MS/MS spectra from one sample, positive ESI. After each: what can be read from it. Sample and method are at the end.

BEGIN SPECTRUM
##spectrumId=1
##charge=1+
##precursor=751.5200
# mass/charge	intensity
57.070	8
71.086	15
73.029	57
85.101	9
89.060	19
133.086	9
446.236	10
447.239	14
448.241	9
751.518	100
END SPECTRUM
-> C37H76NaO13+; most likely C37H76O13 as [M+Na]+. No structure assigned. This ion alone may not settle the call. (p = 0.73). RT 282 s.
Fragment ions: 57.070: C4H9+; 71.086: C5H11+; 73.029: C3H5O2+; 85.101: C6H13+; 89.060: C4H9O2+; 133.086: C6H13O3+; 751.518: C37H76NaO13+ (precursor)

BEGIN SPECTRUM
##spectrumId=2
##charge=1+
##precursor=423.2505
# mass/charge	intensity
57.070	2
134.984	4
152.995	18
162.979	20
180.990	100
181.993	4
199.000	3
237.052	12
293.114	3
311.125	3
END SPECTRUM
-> Tentatively dibutyl 2-dibutoxyphosphorylbutanedioate, CCCCOC(=O)CC(C(=O)OCCCC)P(=O)(OCCCC)OCCCC (C20H39O7P, [M+H]+). Likely class: Organic phosphonic acids and derivatives. (p = 0.63). RT 282 s.
Candidates for C20H39O7P [M+H]+, with the chance of each: dibutyl 2-dibutoxyphosphorylbutanedioate, CCCCOC(=O)CC(C(=O)OCCCC)P(=O)(OCCCC)OCCCC: 0.63; none of these: 0.37
Fragment ions: 152.995: C3H6O5P+; 162.979: C4H4O5P+; 180.990: C4H6O6P+; 237.052: C8H14O6P+

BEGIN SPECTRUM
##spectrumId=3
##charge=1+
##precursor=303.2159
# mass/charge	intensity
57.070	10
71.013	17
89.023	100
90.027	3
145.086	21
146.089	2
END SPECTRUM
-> Tentatively dibutyl 2-butoxybutanedioate, CCCCOC(=O)CC(OCCCC)C(=O)OCCCC (C16H30O5, [M+H]+). (p = 0.60). RT 282 s.
Candidates for C16H30O5 [M+H]+, with the chance of each: dibutyl 2-butoxybutanedioate, CCCCOC(=O)CC(OCCCC)C(=O)OCCCC: 0.60; bis(2-methylpropyl) 2-(2-methylpropoxy)butanedioate, CC(C)COC(=O)CC(OCC(C)C)C(=O)OCC(C)C: 0.09; none of these: 0.31
Fragment ions: 57.070: C4H9+; 71.013: C3H3O2+; 89.023: C3H5O3+; 145.086: C7H13O3+

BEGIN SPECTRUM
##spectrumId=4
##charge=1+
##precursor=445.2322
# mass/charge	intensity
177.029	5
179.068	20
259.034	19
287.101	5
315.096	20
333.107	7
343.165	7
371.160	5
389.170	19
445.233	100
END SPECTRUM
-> Tentatively dibutyl 2-dibutoxyphosphorylbutanedioate, CCCCOC(=O)CC(C(=O)OCCCC)P(=O)(OCCCC)OCCCC (C20H39O7P, [M+Na]+). Likely class: Organic phosphonic acids and derivatives. (p = 0.54). RT 282 s.
Candidates for C20H39O7P [M+Na]+, with the chance of each: dibutyl 2-dibutoxyphosphorylbutanedioate, CCCCOC(=O)CC(C(=O)OCCCC)P(=O)(OCCCC)OCCCC: 0.54; CC(C)COC(=O)CC(C(=O)OCC(C)C)P(=O)(OCC(C)C)OCC(C)C (in silico): 0.06; none of these: 0.40
Fragment ions: 177.029: C4H11NaO4P+; 179.068: C8H12NaO3+; 259.034: C8H13NaO6P+; 287.101: C11H21NaO5P+; 315.096: C12H21NaO6P+; 333.107: C12H23NaO7P+; 371.160: C16H29NaO6P+ (loss of C4H10O); 389.170: C16H31NaO7P+ (loss of C4H8); 445.233: C20H39NaO7P+ (precursor)

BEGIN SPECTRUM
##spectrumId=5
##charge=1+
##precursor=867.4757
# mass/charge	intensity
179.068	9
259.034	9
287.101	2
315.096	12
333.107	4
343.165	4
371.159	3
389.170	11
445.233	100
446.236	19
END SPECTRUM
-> Best ion formula, uncertain: C40H78NaO14P2+. (p = 0.73). RT 282 s.
Fragment ions: 179.068: C8H12NaO3+; 259.034: C8H13NaO6P+

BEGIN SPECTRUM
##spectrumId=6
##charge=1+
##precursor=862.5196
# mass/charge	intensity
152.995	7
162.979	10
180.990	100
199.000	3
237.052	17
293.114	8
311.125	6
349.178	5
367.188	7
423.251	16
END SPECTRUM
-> Best ion formula, uncertain: C40H82NO14P2+. This ion alone may not settle the call. (p = 0.71). RT 283 s.
Fragment ions: 152.995: C3H6O5P+; 162.979: C4H4O5P+; 180.990: C4H6O6P+; 237.052: C8H14O6P+; 293.114: C12H22O6P+; 311.125: C12H24O7P+

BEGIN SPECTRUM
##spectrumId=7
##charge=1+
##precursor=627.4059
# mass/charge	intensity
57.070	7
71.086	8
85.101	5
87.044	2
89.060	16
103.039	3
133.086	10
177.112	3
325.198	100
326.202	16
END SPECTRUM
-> C32H60NaO10+; most likely C16H30O5 as [2M+Na]+. No structure assigned. This ion alone may not settle the call. (p = 0.89). RT 283 s.
Fragment ions: 57.070: C4H9+; 71.086: C5H11+; 85.101: C6H13+; 89.060: C4H9O2+; 133.086: C6H13O3+; 325.198: C16H30NaO5+

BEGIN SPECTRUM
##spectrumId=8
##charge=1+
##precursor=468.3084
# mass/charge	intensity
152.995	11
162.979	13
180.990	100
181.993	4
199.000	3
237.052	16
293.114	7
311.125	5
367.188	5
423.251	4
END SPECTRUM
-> C22H47NO7P+; most likely C22H43O7P as [M+NH4]+. No structure assigned. (p = 0.74). RT 283 s.
Fragment ions: 152.995: C3H6O5P+; 162.979: C4H4O5P+; 180.990: C4H6O6P+; 237.052: C8H14O6P+; 311.125: C12H24O7P+; 367.188: C16H32O7P+; 423.251: C20H40O7P+ (loss of C2H7N)

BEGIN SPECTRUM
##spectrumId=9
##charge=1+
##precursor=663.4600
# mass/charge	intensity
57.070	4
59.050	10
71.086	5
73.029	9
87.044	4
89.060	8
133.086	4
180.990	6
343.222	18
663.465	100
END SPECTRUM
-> Best ion formula, uncertain: C33H68NaO11+. This ion alone may not settle the call. (p = 0.80). RT 283 s.
Fragment ions: 57.070: C4H9+; 59.050: C3H7O+; 71.086: C5H11+; 73.029: C3H5O2+; 87.044: C4H7O2+; 89.060: C4H9O2+; 133.086: C6H13O3+; 663.465: C33H68NaO11+ (precursor)

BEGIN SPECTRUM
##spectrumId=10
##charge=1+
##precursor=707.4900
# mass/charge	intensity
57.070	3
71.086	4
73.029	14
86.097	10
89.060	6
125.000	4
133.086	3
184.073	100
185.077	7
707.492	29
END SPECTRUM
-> Small ions: 89.060 C4H9O2+, 86.097 C5H12N+, 73.029 C3H5O2+. RT 284 s.

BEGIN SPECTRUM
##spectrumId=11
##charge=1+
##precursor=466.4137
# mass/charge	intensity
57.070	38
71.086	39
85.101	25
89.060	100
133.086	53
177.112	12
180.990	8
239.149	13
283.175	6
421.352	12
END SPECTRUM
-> [M+NH4]+ of C25H52O6; a weak lead is CCCCCCCCCCCCCCCOCCOCCOCCOCCOCCO or something close to it. (p = 0.56). RT 286 s.
Candidates for C25H52O6 [M+NH4]+, with the chance of each: CCCCCCCCCCCCCCCOCCOCCOCCOCCOCCO: 0.56; none of these: 0.44
Fragment ions: 57.070: C4H9+; 71.086: C5H11+; 85.101: C6H13+; 239.149: C10H23O6+; 421.352: C23H49O6+ (loss of C2H7N)

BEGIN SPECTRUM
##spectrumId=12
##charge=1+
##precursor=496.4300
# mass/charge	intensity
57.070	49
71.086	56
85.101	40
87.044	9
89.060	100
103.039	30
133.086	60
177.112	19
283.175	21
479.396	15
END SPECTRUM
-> Small ions: 103.039 C4H7O3+, 89.060 C4H9O2+, 87.044 C4H7O2+, 85.101 C6H13+, 71.086 C5H11+, 57.070 C4H9+. RT 286 s.

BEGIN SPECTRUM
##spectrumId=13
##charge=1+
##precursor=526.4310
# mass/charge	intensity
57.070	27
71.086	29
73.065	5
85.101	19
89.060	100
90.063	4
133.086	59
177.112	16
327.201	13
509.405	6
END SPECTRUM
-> [M+NH4]+ of C27H56O8; a weak lead is CCCCCCCCCCCCCOCCOCCOCCOCCOCCOCCOCCO or something close to it. Likely class: Organooxygen compounds. (p = 0.69). RT 287 s.
Candidates for C27H56O8 [M+NH4]+, with the chance of each: CCCCCCCCCCCCCOCCOCCOCCOCCOCCOCCOCCO: 0.69; CC(C)CCCCCCCCCCOCCOCCOCCOCCOCCOCCOCCO: 0.04; none of these: 0.27
Fragment ions: 57.070: C4H9+; 71.086: C5H11+; 73.065: C4H9O+; 85.101: C6H13+; 327.201: C14H31O8+; 509.405: C27H57O8+ (loss of NH3)

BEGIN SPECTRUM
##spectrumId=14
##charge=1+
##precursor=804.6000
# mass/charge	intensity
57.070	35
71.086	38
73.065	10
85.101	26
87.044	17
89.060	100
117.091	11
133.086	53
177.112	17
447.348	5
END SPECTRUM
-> [M+NH4]+ of C40H82O14; a weak lead is CCCCCCCCCCCCCCOCCOCCOCCOCCOCCOCCOCCOCCOCCOCCOCCOCCOCCO or something close to it. Likely class: Organooxygen compounds. (p = 0.52). RT 287 s.
Candidates for C40H82O14 [M+NH4]+, with the chance of each: CCCCCCCCCCCCCCOCCOCCOCCOCCOCCOCCOCCOCCOCCOCCOCCOCCOCCO: 0.52; none of these: 0.48
Fragment ions: 57.070: C4H9+; 71.086: C5H11+; 73.065: C4H9O+; 85.101: C6H13+; 87.044: C4H7O2+; 89.060: C4H9O2+; 117.091: C6H13O2+; 133.086: C6H13O3+; 177.112: C8H17O4+

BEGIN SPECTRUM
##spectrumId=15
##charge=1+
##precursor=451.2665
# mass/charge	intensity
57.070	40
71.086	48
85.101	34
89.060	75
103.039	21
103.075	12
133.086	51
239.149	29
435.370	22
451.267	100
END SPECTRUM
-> Best ion formula, uncertain: C23H40NaO7+. This ion alone may not settle the call. (p = 0.66). RT 287 s.
Fragment ions: 57.070: C4H9+; 71.086: C5H11+; 85.101: C6H13+; 89.060: C4H9O2+; 103.039: C4H7O3+; 103.075: C5H11O2+; 133.086: C6H13O3+; 239.149: C10H23O6+; 451.267: C23H40NaO7+ (precursor)

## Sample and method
Sample origin: Homo sapiens
Mass spectrometer: Q Exactive
Study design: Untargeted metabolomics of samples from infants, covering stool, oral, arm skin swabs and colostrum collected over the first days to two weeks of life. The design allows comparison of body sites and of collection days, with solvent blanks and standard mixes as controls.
Sample metadata: extract: ethanol-water (9:1); method: C18 reverse phase, positive ESI, Q Exactive; material: oral cavity swab; time: day 5
Accession: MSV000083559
